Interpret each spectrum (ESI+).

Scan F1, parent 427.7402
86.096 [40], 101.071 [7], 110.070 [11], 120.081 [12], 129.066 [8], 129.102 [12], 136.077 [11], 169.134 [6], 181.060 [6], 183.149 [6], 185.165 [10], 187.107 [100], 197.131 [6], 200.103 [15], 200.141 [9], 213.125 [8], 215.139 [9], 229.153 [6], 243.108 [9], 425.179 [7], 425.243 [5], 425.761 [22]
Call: Low-mass fragments fit 169.134 C9H17N2O+, 129.066 C5H9N2O2+, 120.081 C8H10N+, 101.071 C4H9N2O+, 86.096 C5H12N+. Commonly read as 86.096 (leucine or isoleucine immonium), though other structures fit. Observed at 162 s.

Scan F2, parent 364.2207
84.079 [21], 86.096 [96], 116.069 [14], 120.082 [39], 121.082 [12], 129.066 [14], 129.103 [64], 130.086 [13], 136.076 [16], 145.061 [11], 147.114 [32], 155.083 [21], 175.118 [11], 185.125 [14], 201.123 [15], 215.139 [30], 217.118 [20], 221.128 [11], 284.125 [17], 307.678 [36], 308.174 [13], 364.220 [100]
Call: Low-mass fragments fit 136.076 C8H10NO+, 130.086 C6H12NO2+, 129.066 C5H9N2O2+, 86.096 C5H12N+. Commonly read as 136.076 (tyrosine immonium), 86.096 (leucine or isoleucine immonium), though other structures fit. Observed at 131 s.

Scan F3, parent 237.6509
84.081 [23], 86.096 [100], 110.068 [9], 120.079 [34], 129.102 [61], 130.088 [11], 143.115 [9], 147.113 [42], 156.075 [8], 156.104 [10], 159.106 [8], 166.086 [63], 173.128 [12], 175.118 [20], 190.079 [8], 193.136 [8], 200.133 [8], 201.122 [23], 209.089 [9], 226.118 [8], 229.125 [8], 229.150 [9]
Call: Unassigned. Observed at 106 s.

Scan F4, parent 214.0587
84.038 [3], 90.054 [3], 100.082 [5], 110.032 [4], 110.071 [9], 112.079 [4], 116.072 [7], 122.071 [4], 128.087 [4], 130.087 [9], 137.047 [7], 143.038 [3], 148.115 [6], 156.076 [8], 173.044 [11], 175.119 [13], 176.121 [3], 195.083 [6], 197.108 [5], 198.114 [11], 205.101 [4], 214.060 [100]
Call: The ion is C6H13KN3O3+. Another ion of the same compound would help confirm this. Observed at 18 s.

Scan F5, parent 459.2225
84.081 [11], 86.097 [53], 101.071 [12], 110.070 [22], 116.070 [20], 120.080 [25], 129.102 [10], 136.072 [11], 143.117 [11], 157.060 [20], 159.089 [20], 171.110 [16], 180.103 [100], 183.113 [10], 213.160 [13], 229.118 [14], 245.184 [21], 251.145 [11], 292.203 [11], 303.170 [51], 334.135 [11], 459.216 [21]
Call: Low-mass fragments fit 157.060 C6H9N2O3+, 129.102 C6H13N2O+, 101.071 C4H9N2O+, 86.097 C5H12N+, 84.081 C5H10N+. Commonly read as 86.097 (leucine or isoleucine immonium), though other structures fit. Observed at 204 s.

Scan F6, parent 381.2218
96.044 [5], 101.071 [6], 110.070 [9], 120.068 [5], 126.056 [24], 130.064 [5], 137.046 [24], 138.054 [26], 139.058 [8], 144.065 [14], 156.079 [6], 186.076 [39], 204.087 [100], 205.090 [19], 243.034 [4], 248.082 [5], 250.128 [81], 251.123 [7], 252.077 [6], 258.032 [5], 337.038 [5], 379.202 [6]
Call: Low-mass fragments fit 144.065 C6H10NO3+, 101.071 C4H9N2O+. Observed at 39 s.

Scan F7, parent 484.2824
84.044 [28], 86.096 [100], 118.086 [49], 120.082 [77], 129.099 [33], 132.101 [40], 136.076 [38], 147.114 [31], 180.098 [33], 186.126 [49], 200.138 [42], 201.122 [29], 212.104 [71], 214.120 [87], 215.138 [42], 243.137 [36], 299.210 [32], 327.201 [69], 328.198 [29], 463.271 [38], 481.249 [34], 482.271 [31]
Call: Low-mass fragments fit 136.076 C8H10NO+, 118.086 C5H12NO2+, 86.096 C5H12N+, 84.044 C4H6NO+. Commonly read as 136.076 (tyrosine immonium), 86.096 (leucine or isoleucine immonium), 84.044 (glutamate or glutamine fragment), though other structures fit. Observed at 209 s.

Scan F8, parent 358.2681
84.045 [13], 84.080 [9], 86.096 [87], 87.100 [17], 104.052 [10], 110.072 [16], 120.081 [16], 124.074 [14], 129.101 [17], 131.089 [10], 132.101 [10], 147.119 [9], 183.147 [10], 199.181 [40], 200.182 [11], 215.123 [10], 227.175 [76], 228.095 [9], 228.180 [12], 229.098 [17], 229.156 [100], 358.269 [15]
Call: Likely formula C18H35N3O4 ([M+H]+, ion C18H36N3O4+). A better scan would help confirm this. (p = 0.86). Observed at 178 s.
Peaks: 84.045 = C4H6NO+; 86.096 = C5H12N+; 120.081 = C8H10N+; 129.101 = C6H13N2O+; 132.101 = C6H14NO2+; 199.181 = C11H23N2O+; 227.175 = C12H23N2O2+; 358.269 = precursor

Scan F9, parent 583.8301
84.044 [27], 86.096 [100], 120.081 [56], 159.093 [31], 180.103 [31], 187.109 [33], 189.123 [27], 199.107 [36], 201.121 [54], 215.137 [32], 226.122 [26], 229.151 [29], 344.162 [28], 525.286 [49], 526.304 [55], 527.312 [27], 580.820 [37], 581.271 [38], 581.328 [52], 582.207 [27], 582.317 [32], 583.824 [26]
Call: Low-mass fragments fit 120.081 C8H10N+, 86.096 C5H12N+. Commonly read as 120.081 (phenylalanine immonium), 86.096 (leucine or isoleucine immonium), though other structures fit. Observed at 205 s.

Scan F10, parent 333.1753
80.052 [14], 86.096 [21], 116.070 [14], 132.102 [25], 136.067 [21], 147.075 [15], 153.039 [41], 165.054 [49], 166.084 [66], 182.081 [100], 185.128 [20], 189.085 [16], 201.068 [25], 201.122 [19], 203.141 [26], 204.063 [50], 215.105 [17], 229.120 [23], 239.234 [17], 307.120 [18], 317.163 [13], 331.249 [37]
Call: Low-mass fragments fit 132.102 C6H14NO2+, 116.070 C5H10NO2+. Observed at 35 s.

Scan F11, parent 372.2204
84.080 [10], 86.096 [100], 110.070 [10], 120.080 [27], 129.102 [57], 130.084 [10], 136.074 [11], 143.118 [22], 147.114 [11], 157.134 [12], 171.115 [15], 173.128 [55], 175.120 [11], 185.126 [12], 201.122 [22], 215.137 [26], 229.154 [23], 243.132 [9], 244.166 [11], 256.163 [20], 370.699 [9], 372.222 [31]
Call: Low-mass fragments fit 157.134 C8H17N2O+, 143.118 C7H15N2O+, 129.102 C6H13N2O+, 120.080 C8H10N+, 86.096 C5H12N+. Commonly read as 120.080 (phenylalanine immonium), 86.096 (leucine or isoleucine immonium), though other structures fit. Observed at 132 s.

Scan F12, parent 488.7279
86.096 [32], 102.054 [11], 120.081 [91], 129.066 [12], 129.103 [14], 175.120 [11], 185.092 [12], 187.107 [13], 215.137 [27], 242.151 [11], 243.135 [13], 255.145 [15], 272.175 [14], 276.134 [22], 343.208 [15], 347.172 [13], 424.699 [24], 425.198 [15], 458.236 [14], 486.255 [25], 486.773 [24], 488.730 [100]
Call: Low-mass fragments fit 129.066 C5H9N2O2+, 120.081 C8H10N+. Commonly read as 120.081 (phenylalanine immonium), though other structures fit. Observed at 123 s.

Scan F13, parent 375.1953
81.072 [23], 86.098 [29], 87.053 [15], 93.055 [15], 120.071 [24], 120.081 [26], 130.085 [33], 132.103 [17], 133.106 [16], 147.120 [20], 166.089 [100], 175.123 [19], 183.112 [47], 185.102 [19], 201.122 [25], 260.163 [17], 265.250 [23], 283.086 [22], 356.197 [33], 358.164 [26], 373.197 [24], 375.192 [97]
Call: Low-mass fragments fit 120.081 C8H10N+, 93.055 C3H9O3+. Commonly read as 120.081 (phenylalanine immonium), though other structures fit. Observed at 45 s.

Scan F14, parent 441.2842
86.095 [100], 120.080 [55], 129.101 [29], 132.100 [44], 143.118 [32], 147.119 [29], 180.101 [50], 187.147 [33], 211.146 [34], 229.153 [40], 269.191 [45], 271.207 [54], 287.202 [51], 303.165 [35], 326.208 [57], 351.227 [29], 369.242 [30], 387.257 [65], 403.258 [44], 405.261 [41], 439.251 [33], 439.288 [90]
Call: Low-mass fragments fit 143.118 C7H15N2O+. Observed at 211 s.

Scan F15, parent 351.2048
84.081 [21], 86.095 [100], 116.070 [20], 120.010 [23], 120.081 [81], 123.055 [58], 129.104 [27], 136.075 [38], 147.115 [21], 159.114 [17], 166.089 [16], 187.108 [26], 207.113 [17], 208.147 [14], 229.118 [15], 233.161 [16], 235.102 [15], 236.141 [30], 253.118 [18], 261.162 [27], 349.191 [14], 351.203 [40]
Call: Low-mass fragments fit 123.055 C6H7N2O+, 120.081 C8H10N+, 116.070 C5H10NO2+, 84.081 C5H10N+. Commonly read as 120.081 (phenylalanine immonium), 84.081 (lysine or pipecolate immonium), though other structures fit. Observed at 142 s.

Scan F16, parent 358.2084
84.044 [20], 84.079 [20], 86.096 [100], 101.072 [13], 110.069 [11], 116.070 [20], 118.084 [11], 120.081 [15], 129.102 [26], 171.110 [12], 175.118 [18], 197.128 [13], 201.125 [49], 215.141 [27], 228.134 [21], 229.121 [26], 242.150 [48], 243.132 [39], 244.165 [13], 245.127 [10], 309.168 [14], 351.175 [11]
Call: Low-mass fragments fit 120.081 C8H10N+, 116.070 C5H10NO2+, 86.096 C5H12N+, 84.044 C4H6NO+. Commonly read as 86.096 (leucine or isoleucine immonium), 84.044 (glutamate or glutamine fragment), though other structures fit. Observed at 133 s.

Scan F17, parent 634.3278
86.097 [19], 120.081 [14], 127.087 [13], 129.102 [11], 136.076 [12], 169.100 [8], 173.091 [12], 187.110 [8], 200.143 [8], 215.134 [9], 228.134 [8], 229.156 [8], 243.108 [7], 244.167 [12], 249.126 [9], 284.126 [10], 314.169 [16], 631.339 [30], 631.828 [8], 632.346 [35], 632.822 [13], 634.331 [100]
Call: Low-mass fragments fit 136.076 C8H10NO+, 129.102 C6H13N2O+, 127.087 C6H11N2O+, 120.081 C8H10N+, 86.097 C5H12N+. Commonly read as 136.076 (tyrosine immonium), 120.081 (phenylalanine immonium), 86.097 (leucine or isoleucine immonium), though other structures fit. Observed at 166 s.

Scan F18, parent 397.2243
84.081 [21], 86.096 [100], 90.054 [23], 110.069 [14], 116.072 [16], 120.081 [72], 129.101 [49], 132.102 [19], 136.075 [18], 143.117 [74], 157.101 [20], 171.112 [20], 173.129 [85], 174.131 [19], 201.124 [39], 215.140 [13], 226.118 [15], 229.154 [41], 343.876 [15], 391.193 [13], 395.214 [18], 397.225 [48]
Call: Low-mass fragments fit 157.101 C12H13+, 132.102 C6H14NO2+, 120.081 C8H10N+, 86.096 C5H12N+, 84.081 C5H10N+. Commonly read as 120.081 (phenylalanine immonium), 86.096 (leucine or isoleucine immonium), 84.081 (lysine or pipecolate immonium), though other structures fit. Observed at 180 s.

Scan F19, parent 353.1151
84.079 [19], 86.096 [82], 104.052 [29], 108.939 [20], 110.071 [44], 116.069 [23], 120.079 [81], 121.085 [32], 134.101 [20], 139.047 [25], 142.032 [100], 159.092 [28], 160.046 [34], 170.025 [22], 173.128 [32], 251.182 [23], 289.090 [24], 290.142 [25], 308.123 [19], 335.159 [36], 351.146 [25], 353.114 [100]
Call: Low-mass fragments fit 173.128 C8H17N2O2+, 121.085 C5H13O3+, 110.071 C5H8N3+. Commonly read as 110.071 (histidine immonium), though other structures fit. Observed at 189 s.

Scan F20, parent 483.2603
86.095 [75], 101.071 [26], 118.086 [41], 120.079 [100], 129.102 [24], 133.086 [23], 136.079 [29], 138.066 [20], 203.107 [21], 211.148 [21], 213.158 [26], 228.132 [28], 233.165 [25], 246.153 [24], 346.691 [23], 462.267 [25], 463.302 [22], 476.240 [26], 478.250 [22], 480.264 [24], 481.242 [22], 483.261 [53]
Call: Low-mass fragments fit 138.066 C6H8N3O+, 133.086 C6H13O3+, 129.102 C6H13N2O+, 118.086 C5H12NO2+, 101.071 C4H9N2O+. Commonly read as 133.086 (polyethylene glycol unit), though other structures fit. Observed at 221 s.

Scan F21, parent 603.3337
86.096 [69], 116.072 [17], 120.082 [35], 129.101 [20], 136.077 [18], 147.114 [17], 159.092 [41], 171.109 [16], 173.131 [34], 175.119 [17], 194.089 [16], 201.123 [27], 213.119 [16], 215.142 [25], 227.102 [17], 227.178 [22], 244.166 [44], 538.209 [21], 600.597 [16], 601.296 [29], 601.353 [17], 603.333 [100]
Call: Low-mass fragments fit 159.092 C10H11N2+, 86.096 C5H12N+. Commonly read as 159.092 (tryptophan immonium), 86.096 (leucine or isoleucine immonium), though other structures fit. Observed at 223 s.

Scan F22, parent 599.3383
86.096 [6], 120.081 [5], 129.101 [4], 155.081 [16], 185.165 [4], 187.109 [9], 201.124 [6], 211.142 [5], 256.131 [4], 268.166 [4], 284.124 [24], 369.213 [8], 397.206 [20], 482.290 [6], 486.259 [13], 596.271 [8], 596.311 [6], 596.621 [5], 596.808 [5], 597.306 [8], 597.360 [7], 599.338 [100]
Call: Likely formula C27H46N6O9 ([M+H]+, ion C27H47N6O9+). Class: Polypeptides. A better scan would help confirm this. (p = 0.89). Observed at 155 s.
Peaks: 86.096 = C5H12N+; 120.081 = C8H10N+; 129.101 = C6H13N2O+; 155.081 = C7H11N2O2+; 185.165 = C10H21N2O+; 201.124 = C9H17N2O3+; 211.142 = C9H17N5O+•; 268.166 = C13H22N3O3+; 284.124 = C12H18N3O5+; 397.206 = C18H29N4O6+; 486.259 = C26H36N3O6+; 599.338 = precursor

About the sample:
Sample origin: Mus musculus
Instrument: maXis
Preparation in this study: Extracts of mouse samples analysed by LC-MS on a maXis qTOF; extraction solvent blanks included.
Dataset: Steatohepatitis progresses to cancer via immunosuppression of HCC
Keywords: HCC, NAFLD, NASH
